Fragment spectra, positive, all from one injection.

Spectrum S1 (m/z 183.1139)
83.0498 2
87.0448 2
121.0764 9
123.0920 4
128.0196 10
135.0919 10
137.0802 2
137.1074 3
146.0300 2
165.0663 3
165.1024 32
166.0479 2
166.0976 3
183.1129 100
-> Best ion formula, uncertain: C9H15N2O2+. This scan alone may not settle the call. (p = 0.82). Retention 18 s.
Peak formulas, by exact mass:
- 83.0498 = C5H7O+
- 87.0448 = C4H7O2+ (loss of C5H8N2)
- 121.0764 = C7H9N2+ (loss of C2H6O2)
- 123.0920 = C7H11N2+ (loss of C2H4O2)
- 135.0919 = C8H11N2+ (loss of CH4O2)
- 137.1074 = C8H13N2+ (loss of CH2O2)
- 165.1024 = C9H13N2O+ (loss of H2O)
- 183.1129 = C9H15N2O2+ precursor

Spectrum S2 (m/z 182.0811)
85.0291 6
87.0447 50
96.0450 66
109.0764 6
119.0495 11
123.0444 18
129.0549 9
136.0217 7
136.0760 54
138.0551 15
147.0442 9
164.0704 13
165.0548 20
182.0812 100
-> Tentatively Tyrosine, NC(Cc1ccc(O)cc1)C(=O)O (C9H11NO3, [M+H]+). (p = 0.63). Retention 18 s.
Peak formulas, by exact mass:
- 85.0291 = C4H5O2+ (loss of C5H7NO)
- 87.0447 = C4H7O2+ (loss of C5H5NO)
- 96.0450 = C5H6NO+ (loss of C4H6O2)
- 119.0495 = C8H7O+ (loss of CH5NO2)
- 123.0444 = C7H7O2+ (loss of C2H5NO)
- 129.0549 = C6H9O3+ (loss of C3H3N)
- 136.0760 = C8H10NO+ (loss of CH2O2)
- 138.0551 = C7H8NO2+ (loss of C2H4O)
- 147.0442 = C9H7O2+ (loss of H2O + NH3)
- 164.0704 = C9H10NO2+ (loss of H2O)
- 165.0548 = C9H9O3+ (loss of NH3)
- 182.0812 = C9H12NO3+ precursor
Candidates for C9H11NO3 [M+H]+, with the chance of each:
- Tyrosine, NC(Cc1ccc(O)cc1)C(=O)O 0.63
- other 0.37

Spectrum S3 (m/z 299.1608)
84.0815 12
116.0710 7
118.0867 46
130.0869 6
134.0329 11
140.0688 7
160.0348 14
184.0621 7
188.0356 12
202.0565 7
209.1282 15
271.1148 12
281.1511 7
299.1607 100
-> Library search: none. No formula scored well. Losses from the precursor: H2O to 281.1511. By mass alone: 130.0869 C6H12NO2+, 118.0867 C5H12NO2+, 116.0710 C5H10NO2+, 84.0815 C5H10N+. Possible markers: 84.0815 (lysine or pipecolate immonium). Retention 18 s.

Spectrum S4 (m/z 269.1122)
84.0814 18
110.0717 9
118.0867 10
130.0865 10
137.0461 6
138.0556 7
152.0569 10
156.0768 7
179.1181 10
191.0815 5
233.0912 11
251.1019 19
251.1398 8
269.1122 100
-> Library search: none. No formula scored well. Losses from the precursor: H2O to 251.1019, 2 H2O to 233.0912. By mass alone: 138.0556 C7H8NO2+, 137.0461 C5H5N4O+, 130.0865 C6H12NO2+, 118.0867 C5H12NO2+, 84.0814 C5H10N+. Possible markers: 84.0814 (lysine or pipecolate immonium). Retention 19 s.

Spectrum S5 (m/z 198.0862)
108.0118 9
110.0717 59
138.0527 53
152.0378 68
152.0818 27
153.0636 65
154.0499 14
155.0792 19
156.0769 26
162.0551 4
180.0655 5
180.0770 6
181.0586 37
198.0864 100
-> Likely Citrulline, NC(=O)NCCCC(N)C(=O)O (C6H13N3O3, [M+Na]+). Likely class: Carboxylic acids and derivatives. (p = 0.83). Retention 19 s.
Peak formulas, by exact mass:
- 110.0717 = C5H8N3+ (loss of CH5NaO3)
- 138.0527 = C5H9NNaO2+ (loss of CH4N2O)
- 153.0636 = C5H10N2NaO2+ (loss of CH3NO)
- 155.0792 = C5H12N2NaO2+ (loss of HNCO)
- 156.0769 = C6H10N3O2+ (loss of H3NaO)
- 181.0586 = C6H10N2NaO3+ (loss of NH3)
- 198.0864 = C6H13N3NaO3+ precursor
Candidates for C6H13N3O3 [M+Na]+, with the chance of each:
- Citrulline, NC(=O)NCCCC(N)C(=O)O 0.83
- other 0.17

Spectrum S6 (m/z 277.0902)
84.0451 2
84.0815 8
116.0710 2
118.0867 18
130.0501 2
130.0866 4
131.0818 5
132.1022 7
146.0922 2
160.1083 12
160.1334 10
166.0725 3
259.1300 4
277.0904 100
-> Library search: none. No formula scored well. By mass alone: 146.0922 C5H12N3O2+, 131.0818 C5H11N2O2+, 130.0866 C6H12NO2+, 130.0501 C5H8NO3+, 118.0867 C5H12NO2+, 116.0710 C5H10NO2+, 84.0815 C5H10N+, 84.0451 C4H6NO+. Possible markers: 84.0815 (lysine or pipecolate immonium). Retention 20 s.

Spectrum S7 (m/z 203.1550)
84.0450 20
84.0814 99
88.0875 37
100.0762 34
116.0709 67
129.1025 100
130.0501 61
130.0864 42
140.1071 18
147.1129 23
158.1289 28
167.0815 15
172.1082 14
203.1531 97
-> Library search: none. No formula scored well. By mass alone: 84.0814 C5H10N+. Possible markers: 84.0814 (lysine or pipecolate immonium). Retention 21 s.

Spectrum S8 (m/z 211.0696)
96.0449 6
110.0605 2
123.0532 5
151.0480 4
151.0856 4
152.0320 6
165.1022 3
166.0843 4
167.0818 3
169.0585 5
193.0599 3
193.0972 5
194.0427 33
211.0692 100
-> Likely Aceglutamide, CC(=O)NC(CCC(N)=O)C(=O)O (C7H12N2O4, [M+Na]+). Likely class: Carboxylic acids and derivatives. (p = 0.88). Retention 21 s.
Peak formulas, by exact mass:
- 96.0449 = C5H6NO+
- 110.0605 = C6H8NO+
- 123.0532 = C4H8N2NaO+ (loss of C3H4O3)
- 151.0480 = C5H8N2NaO2+ (loss of C2H4O2)
- 152.0320 = C5H7NNaO3+ (loss of C2H5NO)
- 169.0585 = C5H10N2NaO3+ (loss of C2H2O)
- 194.0427 = C7H9NNaO4+ (loss of NH3)
- 211.0692 = C7H12N2NaO4+ precursor
Candidates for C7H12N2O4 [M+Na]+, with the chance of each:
- Aceglutamide, CC(=O)NC(CCC(N)=O)C(=O)O 0.88
- other 0.12

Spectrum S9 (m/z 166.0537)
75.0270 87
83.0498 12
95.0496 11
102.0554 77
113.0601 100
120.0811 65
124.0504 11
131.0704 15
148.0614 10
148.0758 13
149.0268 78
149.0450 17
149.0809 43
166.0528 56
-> Best ion formula, uncertain: C5H12NO3S+. Retention 22 s.

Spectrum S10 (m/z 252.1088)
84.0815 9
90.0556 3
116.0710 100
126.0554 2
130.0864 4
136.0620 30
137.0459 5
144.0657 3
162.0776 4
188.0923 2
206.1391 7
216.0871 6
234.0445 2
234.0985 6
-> C9H18NO7+; most likely C9H17NO7 as [M+H]+. No structure assigned. (p = 0.86). Retention 22 s.
Peak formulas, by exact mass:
- 84.0815 = C5H10N+
- 116.0710 = C5H10NO2+
- 216.0871 = C9H14NO5+ (loss of 2 H2O)
- 234.0985 = C9H16NO6+ (loss of H2O)
Candidates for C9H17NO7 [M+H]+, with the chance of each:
- CC(NC(C=O)C(O)C(O)C(O)CO)C(=O)O 0.12
- other 0.88

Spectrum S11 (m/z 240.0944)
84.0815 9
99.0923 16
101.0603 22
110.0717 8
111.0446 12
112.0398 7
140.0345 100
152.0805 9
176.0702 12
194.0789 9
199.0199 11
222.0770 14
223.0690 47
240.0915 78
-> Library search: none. Tentative formulas, best first: C8H15N3NaO4+, score 0.33. Losses from the precursor: NH3 to 223.0690. By mass alone: 112.0398 C5H6NO2+, 111.0446 C6H7O2+, 101.0603 C5H9O2+, 99.0923 C5H11N2+, 84.0815 C5H10N+. Retention 22 s.

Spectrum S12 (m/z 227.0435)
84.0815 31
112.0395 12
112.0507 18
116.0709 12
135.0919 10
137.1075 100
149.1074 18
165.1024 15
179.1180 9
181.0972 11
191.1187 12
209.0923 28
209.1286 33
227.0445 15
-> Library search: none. No formula scored well. By mass alone: 116.0709 C5H10NO2+, 112.0507 C4H6N3O+, 112.0395 C5H6NO2+. Retention 23 s.

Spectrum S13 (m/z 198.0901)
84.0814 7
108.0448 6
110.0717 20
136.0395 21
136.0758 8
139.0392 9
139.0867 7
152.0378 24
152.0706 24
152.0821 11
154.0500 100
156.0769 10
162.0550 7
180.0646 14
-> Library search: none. No formula scored well. By mass alone: 139.0392 C7H7O3+, 108.0448 C6H6NO+, 84.0814 C5H10N+. Retention 23 s.

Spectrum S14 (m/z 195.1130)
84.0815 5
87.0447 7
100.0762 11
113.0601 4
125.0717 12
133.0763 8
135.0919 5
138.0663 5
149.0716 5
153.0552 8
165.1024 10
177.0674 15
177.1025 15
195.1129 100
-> C10H15N2O2+; most likely C10H14N2O2 as [M+H]+. No structure assigned. (p = 0.82). Retention 24 s.
Peak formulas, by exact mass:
- 84.0815 = C5H10N+
- 87.0447 = C4H7O2+
- 100.0762 = C5H10NO+ (loss of C5H5NO)
- 113.0601 = C6H9O2+ (loss of C4H6N2)
- 125.0717 = C6H9N2O+ (loss of C4H6O)
- 133.0763 = C8H9N2+ (loss of C2H6O2)
- 135.0919 = C8H11N2+ (loss of C2H4O2)
- 149.0716 = C8H9N2O+ (loss of C2H6O)
- 165.1024 = C9H13N2O+ (loss of CH2O)
- 177.1025 = C10H13N2O+ (loss of H2O)
- 195.1129 = C10H15N2O2+ precursor

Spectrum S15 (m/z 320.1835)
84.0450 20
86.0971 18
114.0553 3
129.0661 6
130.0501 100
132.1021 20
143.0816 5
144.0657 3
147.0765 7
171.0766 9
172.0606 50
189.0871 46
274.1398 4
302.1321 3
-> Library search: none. No formula scored well. By mass alone: 171.0766 C7H11N2O3+, 147.0765 C5H11N2O3+, 143.0816 C6H11N2O2+, 132.1021 C6H14NO2+, 130.0501 C5H8NO3+, 129.0661 C5H9N2O2+, 86.0971 C5H12N+, 84.0450 C4H6NO+. Possible markers: 86.0971 (leucine or isoleucine immonium), 84.0450 (glutamate or glutamine fragment). Retention 25 s.

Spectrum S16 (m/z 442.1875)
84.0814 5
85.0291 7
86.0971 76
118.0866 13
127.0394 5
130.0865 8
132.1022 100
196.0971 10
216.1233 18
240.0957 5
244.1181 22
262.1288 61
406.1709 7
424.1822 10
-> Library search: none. Tentative formulas, best first: C24H28NO7+, score 0.49. By mass alone: 132.1022 C6H14NO2+, 130.0865 C6H12NO2+, 118.0866 C5H12NO2+, 86.0971 C5H12N+, 85.0291 C4H5O2+. Possible markers: 86.0971 (leucine or isoleucine immonium). Retention 26 s.

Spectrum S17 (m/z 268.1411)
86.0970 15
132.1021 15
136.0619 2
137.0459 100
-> C11H18N5O3+; most likely C11H17N5O3 as [M+H]+. No structure assigned. Likely class: Carboxylic acids and derivatives. (p = 0.90). Retention 26 s.
Peak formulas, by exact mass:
- 86.0970 = C5H12N+
- 132.1021 = C6H14NO2+
- 137.0459 = C5H5N4O+

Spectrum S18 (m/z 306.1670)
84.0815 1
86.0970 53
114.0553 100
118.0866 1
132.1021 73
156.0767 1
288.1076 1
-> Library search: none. Tentative formulas, best first: C12H24N3O6+, score 0.11. By mass alone: 132.1021 C6H14NO2+, 114.0553 C5H8NO2+, 86.0970 C5H12N+. Possible markers: 86.0970 (leucine or isoleucine immonium). Retention 26 s.

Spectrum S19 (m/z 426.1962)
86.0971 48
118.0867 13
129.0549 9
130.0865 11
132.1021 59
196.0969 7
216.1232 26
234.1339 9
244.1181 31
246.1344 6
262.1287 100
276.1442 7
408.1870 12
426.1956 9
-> Best ion formula, uncertain: C17H32NO11+. (p = 0.70). Retention 27 s.
Peak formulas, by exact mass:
- 86.0971 = C5H12N+
- 118.0867 = C5H12NO2+
- 129.0549 = C6H9O3+
- 130.0865 = C6H12NO2+
- 132.1021 = C6H14NO2+
- 196.0969 = C10H14NO3+
- 216.1232 = C10H18NO4+
- 234.1339 = C10H20NO5+
- 244.1181 = C11H18NO5+
- 246.1344 = C11H20NO5+
- 262.1287 = C11H20NO6+
- 276.1442 = C12H22NO6+
- 408.1870 = C17H30NO10+ (loss of H2O)
- 426.1956 = C17H32NO11+ precursor

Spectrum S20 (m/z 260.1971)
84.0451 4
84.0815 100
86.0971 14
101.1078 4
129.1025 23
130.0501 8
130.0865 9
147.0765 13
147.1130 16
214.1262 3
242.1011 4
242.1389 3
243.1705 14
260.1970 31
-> [M+H]+ of C12H25N3O3; a weak lead is H-Lys-Leu-OH, CC(C)CC(NC(=O)C(N)CCCCN)C(=O)O or something close to it. Likely class: Carboxylic acids and derivatives. (p = 0.55). Retention 28 s.
Peak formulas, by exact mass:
- 84.0451 = C4H6NO+
- 84.0815 = C5H10N+
- 86.0971 = C5H12N+
- 129.1025 = C6H13N2O+
- 130.0501 = C5H8NO3+
- 130.0865 = C6H12NO2+
- 147.0765 = C5H11N2O3+
- 147.1130 = C6H15N2O2+
- 243.1705 = C12H23N2O3+ (loss of NH3)
- 260.1970 = C12H26N3O3+ precursor
Candidates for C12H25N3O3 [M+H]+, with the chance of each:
- H-Lys-Leu-OH, CC(C)CC(NC(=O)C(N)CCCCN)C(=O)O 0.55
- Lysyl-Isoleucine, CCC(C)C(NC(=O)C(N)CCCCN)C(=O)O 0.04
- other 0.41

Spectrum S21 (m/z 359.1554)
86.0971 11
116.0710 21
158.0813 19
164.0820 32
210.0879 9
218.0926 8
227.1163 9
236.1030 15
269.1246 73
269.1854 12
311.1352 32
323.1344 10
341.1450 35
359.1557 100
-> Best ion formula, uncertain: C14H23N4O7+. (p = 0.52). Retention 29 s.
Peak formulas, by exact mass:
- 86.0971 = C5H12N+
- 116.0710 = C5H10NO2+
- 158.0813 = C7H12NO3+
- 164.0820 = C8H10N3O+
- 210.0879 = C9H12N3O3+
- 218.0926 = C11H12N3O2+
- 227.1163 = C11H17NO4+•
- 236.1030 = C11H14N3O3+
- 269.1246 = C11H17N4O4+ (loss of C3H6O3)
- 311.1352 = C13H19N4O5+ (loss of CH4O2)
- 323.1344 = C14H19N4O5+ (loss of 2 H2O)
- 341.1450 = C14H21N4O6+ (loss of H2O)
- 359.1557 = C14H23N4O7+ precursor
Candidates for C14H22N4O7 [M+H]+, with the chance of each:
- CC(=O)NC(CCCN=C1N=C(CC(O)C(O)CO)C(=O)N1)C(=O)O (in silico) 0.11
- other 0.89

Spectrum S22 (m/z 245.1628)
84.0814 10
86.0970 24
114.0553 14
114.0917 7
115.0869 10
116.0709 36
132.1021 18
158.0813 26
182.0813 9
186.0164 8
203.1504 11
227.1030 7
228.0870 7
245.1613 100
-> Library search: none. No formula scored well. By mass alone: 132.1021 C6H14NO2+, 116.0709 C5H10NO2+, 115.0869 C5H11N2O+, 114.0917 C6H12NO+, 114.0553 C5H8NO2+, 86.0970 C5H12N+, 84.0814 C5H10N+. Possible markers: 86.0970 (leucine or isoleucine immonium), 84.0814 (lysine or pipecolate immonium). Retention 30 s.

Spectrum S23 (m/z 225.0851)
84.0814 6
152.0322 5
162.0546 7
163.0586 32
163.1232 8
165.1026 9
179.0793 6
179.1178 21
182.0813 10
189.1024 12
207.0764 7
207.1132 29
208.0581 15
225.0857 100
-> Ion formula C8H14N2NaO4+; adduct and structure open. This ion alone may not settle the call. Retention 30 s.

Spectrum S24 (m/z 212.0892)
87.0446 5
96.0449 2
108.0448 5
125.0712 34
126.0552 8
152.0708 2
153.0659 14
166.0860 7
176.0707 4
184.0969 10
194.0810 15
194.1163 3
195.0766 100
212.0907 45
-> Ion formula C8H15NNaO4+; adduct and structure open. This ion alone may not settle the call. Much of the strong signal is not assigned to this ion. Retention 31 s.

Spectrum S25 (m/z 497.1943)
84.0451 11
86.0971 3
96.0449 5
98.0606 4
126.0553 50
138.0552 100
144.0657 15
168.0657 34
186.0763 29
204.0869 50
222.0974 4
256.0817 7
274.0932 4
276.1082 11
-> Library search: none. No formula scored well. By mass alone: 144.0657 C6H10NO3+, 138.0552 C7H8NO2+, 126.0553 C6H8NO2+, 84.0451 C4H6NO+. Retention 32 s.

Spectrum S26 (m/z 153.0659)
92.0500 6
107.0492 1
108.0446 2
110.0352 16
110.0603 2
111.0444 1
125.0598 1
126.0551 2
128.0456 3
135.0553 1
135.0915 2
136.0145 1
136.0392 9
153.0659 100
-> Ion formula C7H9N2O2+; adduct and structure open. Retention 32 s.

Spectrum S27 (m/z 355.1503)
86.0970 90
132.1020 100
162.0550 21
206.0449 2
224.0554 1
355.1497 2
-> Best ion formula, uncertain: C16H23N2O7+. (p = 0.52). Retention 32 s.
Peak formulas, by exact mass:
- 86.0970 = C5H12N+
- 132.1020 = C6H14NO2+
- 162.0550 = C9H8NO2+
- 355.1497 = C16H23N2O7+ precursor

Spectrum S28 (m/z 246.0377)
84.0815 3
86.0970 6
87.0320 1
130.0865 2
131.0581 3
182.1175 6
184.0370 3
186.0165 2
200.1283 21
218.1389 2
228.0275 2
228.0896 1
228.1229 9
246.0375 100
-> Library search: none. No formula scored well. Retention 32 s.

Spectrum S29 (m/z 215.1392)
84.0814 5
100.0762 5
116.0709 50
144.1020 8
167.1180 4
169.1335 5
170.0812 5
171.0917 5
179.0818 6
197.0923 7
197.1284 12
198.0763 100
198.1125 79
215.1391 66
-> C10H19N2O3+; most likely C10H18N2O3 as [M+H]+. No structure assigned. Likely class: Carboxylic acids and derivatives. (p = 0.93). Retention 33 s.
Peak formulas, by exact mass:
- 84.0814 = C5H10N+
- 100.0762 = C5H10NO+
- 116.0709 = C5H10NO2+ (loss of C5H9NO)
- 144.1020 = C7H14NO2+ (loss of C3H5NO)
- 169.1335 = C9H17N2O+ (loss of CH2O2)
- 170.0812 = C8H12NO3+ (loss of C2H7N)
- 197.1284 = C10H17N2O2+ (loss of H2O)
- 198.1125 = C10H16NO3+ (loss of NH3)
- 215.1391 = C10H19N2O3+ precursor

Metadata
Organism or sample type: Mus musculus
Instrument: Q Exactive
Study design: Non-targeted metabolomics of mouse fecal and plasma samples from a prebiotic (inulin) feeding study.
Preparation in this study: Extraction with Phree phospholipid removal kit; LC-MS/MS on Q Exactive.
Sample metadata: material: feces; extract: Phree phospholipid removal kit; treatment: inulin prebiotic
Dataset: Plasma and Fecal Samples
